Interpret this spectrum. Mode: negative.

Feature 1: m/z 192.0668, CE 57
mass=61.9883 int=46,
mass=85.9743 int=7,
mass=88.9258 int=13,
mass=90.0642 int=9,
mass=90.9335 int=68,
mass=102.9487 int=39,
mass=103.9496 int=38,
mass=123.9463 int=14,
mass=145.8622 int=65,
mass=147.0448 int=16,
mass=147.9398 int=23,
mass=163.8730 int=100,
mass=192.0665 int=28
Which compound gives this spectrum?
Tentative composition C10H10NO3-. This spectrum alone may not be enough to confirm it. Some main peaks are unassigned, so the spectrum may be mixed. The spectrum may be mixed. Observed at 2.9 min.

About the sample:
Species named by the depositors: Eggerthella lenta
Mass spectrometer: Thermo Q Exactive HF hybrid Orbitrap
Sample: sample: HR_c_TP4i_2; material: Bacterial culture supernatant; chromatography: HILIC; ACQUITY UPLC BEH Amide (150 x 2.1mm,1.7um); strain: c; time point: TP4
Data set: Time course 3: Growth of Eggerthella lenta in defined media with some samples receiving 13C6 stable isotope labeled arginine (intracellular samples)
